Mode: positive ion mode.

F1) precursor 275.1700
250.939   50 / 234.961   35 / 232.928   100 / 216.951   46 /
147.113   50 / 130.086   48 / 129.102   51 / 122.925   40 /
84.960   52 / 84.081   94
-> By mass alone: 147.113 C6H15N2O2+, 84.081 C5H10N+. It comes off at 0.2 min.

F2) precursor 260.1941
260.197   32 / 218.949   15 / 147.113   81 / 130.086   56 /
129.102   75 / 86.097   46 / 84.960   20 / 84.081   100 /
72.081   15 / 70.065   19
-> No confident match or formula. It comes off at 0.3 min.

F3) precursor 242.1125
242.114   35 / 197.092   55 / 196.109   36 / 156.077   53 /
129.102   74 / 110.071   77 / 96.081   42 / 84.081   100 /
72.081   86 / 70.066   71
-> Neutral losses: CH3NO to 197.092, C5H8O4 to 110.071. Ranked ion formulas (unconfirmed): C10H16N3O4+ 0.81. Top candidate: [M+H]+ of C10H15N3O4. Under C10H16N3O4+: main product ions: 197.092 C9H13N2O3+, 196.109 C9H14N3O2+, 156.077 C6H10N3O2+, 129.102 C6H13N2O+, 110.071 C5H8N3+, 96.081 C6H10N+, 84.081 C5H10N+, 72.081 C4H10N+, 70.066 C4H8N+. It comes off at 0.3 min.

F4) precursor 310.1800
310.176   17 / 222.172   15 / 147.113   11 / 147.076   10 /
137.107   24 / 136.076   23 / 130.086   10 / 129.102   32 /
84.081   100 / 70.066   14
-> By mass alone: 147.113 C6H15N2O2+, 147.076 C5H11N2O3+, 137.107 C8H13N2+, 84.081 C5H10N+, 70.066 C4H8N+. Ranked ion formulas (unconfirmed): C12H28N3O4S+ 0.15. It comes off at 0.4 min.

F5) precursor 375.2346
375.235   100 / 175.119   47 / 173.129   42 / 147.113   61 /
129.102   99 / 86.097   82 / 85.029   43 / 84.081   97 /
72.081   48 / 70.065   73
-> By mass alone: 147.113 C6H15N2O2+, 86.097 C5H12N+, 85.029 C4H5O2+, 84.081 C5H10N+, 72.081 C4H10N+, 70.065 C4H8N+. Ranked ion formulas (unconfirmed): C15H31N6O5+ 0.42. It comes off at 0.4 min.

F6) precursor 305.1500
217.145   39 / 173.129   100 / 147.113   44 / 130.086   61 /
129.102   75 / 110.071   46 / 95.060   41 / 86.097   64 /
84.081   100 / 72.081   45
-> By mass alone: 147.113 C6H15N2O2+, 95.060 C5H7N2+, 86.097 C5H12N+, 84.081 C5H10N+, 72.081 C4H10N+. Ranked ion formulas (unconfirmed): C16H21N2O4+ 0.46. It comes off at 0.4 min.

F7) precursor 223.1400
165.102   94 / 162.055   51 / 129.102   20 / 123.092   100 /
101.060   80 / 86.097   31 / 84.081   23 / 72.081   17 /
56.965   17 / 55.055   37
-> By mass alone: 86.097 C5H12N+, 84.081 C5H10N+. It comes off at 0.5 min.

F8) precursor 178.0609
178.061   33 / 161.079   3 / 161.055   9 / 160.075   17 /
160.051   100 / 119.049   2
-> Ion C8H8N3O2+, likely [M+H]+ of C8H7N3O2; structure open. It comes off at 0.5 min.
Peak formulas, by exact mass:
160.051: C8H6N3O+ (H2O lost)
178.061: C8H8N3O2+ (precursor)

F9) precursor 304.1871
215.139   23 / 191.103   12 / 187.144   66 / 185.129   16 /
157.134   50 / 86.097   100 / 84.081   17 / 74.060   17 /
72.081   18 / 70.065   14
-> Ion C13H26N3O5+, likely [M+H]+ of C13H25N3O5; structure open. Likely class: Polypeptides. It comes off at 0.6 min.
Peak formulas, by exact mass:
70.065: C4H8N+
72.081: C4H10N+
74.060: C3H8NO+
84.081: C5H10N+
86.097: C5H12N+
157.134: C8H17N2O+
185.129: C9H17N2O2+
187.144: C9H19N2O2+
191.103: C7H15N2O4+
215.139: C10H19N2O3+ (C3H7NO2 lost)
Possible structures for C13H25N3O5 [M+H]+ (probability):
Ile-Ala-Thr, CCC(C)C(N)C(=O)NC(C)C(=O)NC(C(=O)O)C(C)O: 0.23
Ile-Thr-Ala, CCC(C)C(N)C(=O)NC(C(=O)NC(C)C(=O)O)C(C)O: 0.04
other: 0.73

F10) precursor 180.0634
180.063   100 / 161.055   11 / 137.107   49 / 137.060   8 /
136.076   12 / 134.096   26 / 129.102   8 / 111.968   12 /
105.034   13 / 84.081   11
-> The ion is C7H11NNaO3+. This ion alone may not settle the call. It comes off at 0.6 min.

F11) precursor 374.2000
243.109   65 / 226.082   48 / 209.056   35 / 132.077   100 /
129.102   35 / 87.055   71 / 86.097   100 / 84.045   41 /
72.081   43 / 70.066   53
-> By mass alone: 87.055 C3H7N2O+, 86.097 C5H12N+, 84.045 C4H6NO+, 72.081 C4H10N+, 70.066 C4H8N+. It comes off at 0.7 min.

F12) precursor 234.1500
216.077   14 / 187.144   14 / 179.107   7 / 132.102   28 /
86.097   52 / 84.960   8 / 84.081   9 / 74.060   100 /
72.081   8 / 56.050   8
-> Ranked ion formulas (unconfirmed): C14H20NO2+ 0.52. Top candidate: [M+H]+ of C14H19NO2. Under C14H20NO2+: main product ions: 179.107 C11H15O2+, 132.102 C6H14NO2+, 86.097 C5H12N+, 84.081 C5H10N+, 74.060 C3H8NO+, 72.081 C4H10N+, 56.050 C3H6N+. It comes off at 0.8 min.

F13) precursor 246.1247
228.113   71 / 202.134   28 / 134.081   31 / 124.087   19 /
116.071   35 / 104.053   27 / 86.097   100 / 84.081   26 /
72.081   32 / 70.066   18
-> Ion C13H16N3O2+, likely [M+H]+ of C13H15N3O2; structure open. It comes off at 0.9 min.
Peak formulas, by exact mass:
70.066: C4H8N+
72.081: C4H10N+
84.081: C5H10N+
86.097: C5H12N+
116.071: C5H10NO2+
124.087: C6H10N3+
202.134: C12H16N3+ (CO2 lost)
228.113: C13H14N3O+ (H2O lost)

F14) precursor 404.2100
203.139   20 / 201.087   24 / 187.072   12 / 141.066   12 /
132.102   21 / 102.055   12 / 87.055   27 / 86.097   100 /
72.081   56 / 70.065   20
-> By mass alone: 141.066 C6H9N2O2+, 102.055 C4H8NO2+, 87.055 C3H7N2O+, 86.097 C5H12N+, 72.081 C4H10N+, 70.065 C4H8N+. It comes off at 1.0 min.

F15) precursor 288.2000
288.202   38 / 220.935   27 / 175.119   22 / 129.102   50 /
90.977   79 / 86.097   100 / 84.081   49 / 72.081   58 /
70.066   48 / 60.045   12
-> By mass alone: 86.097 C5H12N+, 84.081 C5H10N+, 72.081 C4H10N+, 70.066 C4H8N+, 60.045 C2H6NO+. It comes off at 1.3 min.

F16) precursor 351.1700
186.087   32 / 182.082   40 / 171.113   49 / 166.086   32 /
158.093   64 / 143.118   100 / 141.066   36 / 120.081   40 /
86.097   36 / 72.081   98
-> By mass alone: 120.081 C8H10N+, 86.097 C5H12N+, 72.081 C4H10N+. Ranked ion formulas (unconfirmed): C13H27N4O5S+ 0.26. It comes off at 1.4 min.

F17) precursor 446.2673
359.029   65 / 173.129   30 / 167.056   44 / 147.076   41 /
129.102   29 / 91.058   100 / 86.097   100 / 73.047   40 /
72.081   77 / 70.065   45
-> By mass alone: 147.076 C5H11N2O3+, 86.097 C5H12N+, 72.081 C4H10N+, 70.065 C4H8N+. It comes off at 1.4 min.

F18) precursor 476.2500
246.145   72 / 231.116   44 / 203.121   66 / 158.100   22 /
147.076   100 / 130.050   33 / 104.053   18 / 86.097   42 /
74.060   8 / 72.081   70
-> Best ion formula, uncertain: C23H34N5O6+. This spectrum alone may not be enough to confirm it. It comes off at 1.5 min.
Peak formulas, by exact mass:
72.081: C4H10N+
74.060: C3H8NO+
86.097: C5H12N+
130.050: C5H8NO3+
147.076: C5H11N2O3+
231.116: C18H15+
246.145: C10H20N3O4+
Possible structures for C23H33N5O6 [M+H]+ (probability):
CC(C)C(NC(=O)CNC(=O)C1CCCN1C(=O)C(N)Cc1ccccc1)C(=O)NCC(=O)O: 0.40
other: 0.60

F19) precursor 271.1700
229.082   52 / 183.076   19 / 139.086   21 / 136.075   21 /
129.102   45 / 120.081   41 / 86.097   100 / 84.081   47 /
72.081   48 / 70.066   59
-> By mass alone: 120.081 C8H10N+, 86.097 C5H12N+, 84.081 C5H10N+, 72.081 C4H10N+, 70.066 C4H8N+. It comes off at 1.6 min.

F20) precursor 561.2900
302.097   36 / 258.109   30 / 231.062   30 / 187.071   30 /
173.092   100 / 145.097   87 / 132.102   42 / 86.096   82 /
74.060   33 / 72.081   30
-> Best ion formula, uncertain: C23H41N6O10+. It comes off at 1.6 min.
Peak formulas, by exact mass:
72.081: C4H10N+
74.060: C3H8NO+
86.096: C5H12N+
132.102: C6H14NO2+
145.097: C6H13N2O2+
173.092: C7H13N2O3+
187.071: C7H11N2O4+
258.109: C10H16N3O5+

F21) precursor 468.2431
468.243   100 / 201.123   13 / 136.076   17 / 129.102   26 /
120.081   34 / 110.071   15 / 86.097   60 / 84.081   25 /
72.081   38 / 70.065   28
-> By mass alone: 136.076 C8H10NO+, 120.081 C8H10N+, 86.097 C5H12N+, 84.081 C5H10N+, 72.081 C4H10N+, 70.065 C4H8N+. It comes off at 1.7 min.

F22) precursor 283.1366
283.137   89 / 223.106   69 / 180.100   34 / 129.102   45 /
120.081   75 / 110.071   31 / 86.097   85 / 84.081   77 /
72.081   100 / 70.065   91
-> By mass alone: 86.097 C5H12N+, 84.081 C5H10N+, 72.081 C4H10N+, 70.065 C4H8N+. It comes off at 1.7 min.

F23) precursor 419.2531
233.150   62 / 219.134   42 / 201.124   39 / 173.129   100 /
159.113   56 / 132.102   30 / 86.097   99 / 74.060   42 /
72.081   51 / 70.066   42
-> Best ion formula, uncertain: C18H35N4O7+. A better scan would help confirm this. It comes off at 2.1 min.
Peak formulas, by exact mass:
70.066: C4H8N+
72.081: C4H10N+
74.060: C3H8NO+
86.097: C5H12N+
132.102: C6H14NO2+
159.113: C7H15N2O2+
173.129: C8H17N2O2+
201.124: C9H17N2O3+
219.134: C9H19N2O4+
233.150: C10H21N2O4+

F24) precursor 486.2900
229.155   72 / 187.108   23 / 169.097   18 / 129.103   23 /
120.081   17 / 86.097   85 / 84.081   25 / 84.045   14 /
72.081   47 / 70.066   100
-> Ion C22H40N5O7+, likely [M+H]+ of C22H39N5O7; structure open. It comes off at 2.1 min.
Peak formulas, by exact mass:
70.066: C4H8N+
72.081: C4H10N+
84.045: C4H6NO+
84.081: C5H10N+
86.097: C5H12N+
120.081: C8H10N+
129.103: C6H13N2O+
169.097: C8H13N2O2+
187.108: C8H15N2O3+
229.155: C11H21N2O3+

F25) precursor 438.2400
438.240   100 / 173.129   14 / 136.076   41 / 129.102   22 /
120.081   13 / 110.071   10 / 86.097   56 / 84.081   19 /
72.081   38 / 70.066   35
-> Best ion formula, uncertain: C25H32N3O4+. A better scan would help confirm this. It comes off at 2.1 min.
Peak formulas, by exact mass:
70.066: C4H8N+
72.081: C4H10N+
84.081: C5H10N+
86.097: C5H12N+
110.071: C5H8N3+
120.081: C8H10N+
129.102: C6H13N2O+
136.076: C8H10NO+
173.129: C8H17N2O2+
438.240: C25H32N3O4+ (precursor)
Possible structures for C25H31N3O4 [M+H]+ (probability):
Dicoumaroyl Spermidine, O=C(C=Cc1ccc(O)cc1)NCCCCNCCCNC(=O)C=Cc1ccc(O)cc1: 0.28
O=C1CC(c2ccc(O)cc2)NCCCN(C(=O)C=Cc2ccc(O)cc2)CCCCN1: 0.05
other: 0.67

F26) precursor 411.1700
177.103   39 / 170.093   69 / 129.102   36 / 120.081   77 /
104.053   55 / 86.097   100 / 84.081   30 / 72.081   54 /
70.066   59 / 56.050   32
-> Ion C18H27N4O5S+, likely [M+H]+ of C18H26N4O5S; structure open. Likely class: Polypeptides. A better scan would help confirm this. It comes off at 2.2 min.
Peak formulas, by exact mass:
56.050: C3H6N+
70.066: C4H8N+
72.081: C4H10N+
84.081: C5H10N+
86.097: C5H12N+
104.053: C4H10NS+
120.081: C8H10N+
129.102: C6H13N2O+
170.093: C7H12N3O2+
177.103: C10H13N2O+

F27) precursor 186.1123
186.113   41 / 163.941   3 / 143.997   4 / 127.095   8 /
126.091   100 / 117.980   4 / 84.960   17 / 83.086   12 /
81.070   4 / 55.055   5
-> Ion C9H16NO3+, likely [M+H]+ of C9H15NO3; structure open. It comes off at 2.3 min.
Peak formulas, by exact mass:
55.055: C4H7+
83.086: C6H11+
126.091: C7H12NO+ (C2H4O2 lost)
186.113: C9H16NO3+ (precursor)

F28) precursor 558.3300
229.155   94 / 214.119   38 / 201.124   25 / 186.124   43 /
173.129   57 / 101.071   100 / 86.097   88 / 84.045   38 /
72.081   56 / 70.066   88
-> By mass alone: 101.071 C4H9N2O+, 86.097 C5H12N+, 84.045 C4H6NO+, 72.081 C4H10N+, 70.066 C4H8N+. It comes off at 2.3 min.

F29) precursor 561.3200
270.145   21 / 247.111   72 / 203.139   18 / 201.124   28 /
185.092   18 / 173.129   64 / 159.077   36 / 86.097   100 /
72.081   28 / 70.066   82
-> By mass alone: 86.097 C5H12N+, 72.081 C4H10N+, 70.066 C4H8N+. It comes off at 2.3 min.

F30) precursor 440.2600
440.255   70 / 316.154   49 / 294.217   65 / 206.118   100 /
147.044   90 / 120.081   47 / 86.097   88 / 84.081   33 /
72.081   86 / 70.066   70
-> By mass alone: 120.081 C8H10N+, 86.097 C5H12N+, 84.081 C5H10N+, 72.081 C4H10N+, 70.066 C4H8N+. It comes off at 2.4 min.

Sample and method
Sample origin: Rattus norvegicus
Instrument: Q Exactive
Preparation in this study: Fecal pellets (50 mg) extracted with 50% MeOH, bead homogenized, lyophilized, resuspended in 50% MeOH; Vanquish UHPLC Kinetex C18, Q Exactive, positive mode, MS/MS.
Sample metadata: material: feces
Data set: ONR RatStudy
